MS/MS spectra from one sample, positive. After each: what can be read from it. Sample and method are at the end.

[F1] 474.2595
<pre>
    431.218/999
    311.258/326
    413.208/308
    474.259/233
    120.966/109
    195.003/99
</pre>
A weak lead: LPE 16:1, C21H42NO7P, [M+Na]+. Retention 298 s.
Assigned peaks: 195.003 C3H9NaO6P+ | 311.258 C19H35O3+ | 413.208 C19H35NaO6P+ (loss of C2H7NO) | 431.218 C19H37NaO7P+ (loss of C2H5N) | 474.259 C21H42NNaO7P+ (precursor)

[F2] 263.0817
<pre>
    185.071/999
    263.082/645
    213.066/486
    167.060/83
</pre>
Ion formula C16H11N2O2+; adduct and structure open. Retention 297 s.

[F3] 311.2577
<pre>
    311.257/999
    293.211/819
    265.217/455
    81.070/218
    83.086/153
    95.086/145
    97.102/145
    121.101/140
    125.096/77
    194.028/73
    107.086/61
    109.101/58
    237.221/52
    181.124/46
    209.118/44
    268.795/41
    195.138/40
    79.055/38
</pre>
Tentative composition C19H35O3+. Retention 296 s.
Assigned peaks: 79.055 C6H7+ | 81.070 C6H9+ | 83.086 C6H11+ | 95.086 C7H11+ | 97.102 C7H13+ | 107.086 C8H11+ | 109.101 C8H13+ | 121.101 C9H13+ | 125.096 C8H13O+ | 195.138 C12H19O2+ | 237.221 C16H29O+ (loss of C3H6O2) | 265.217 C17H29O2+ (loss of C2H6O) | 311.257 C19H35O3+ (precursor)

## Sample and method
Listed for the study as a whole: Pseudomonas, Bacillus
Mass spectrometer: Q Exactive
Sample: medium: LB; time: 96 hours
Study: Pseud Bac timecourse
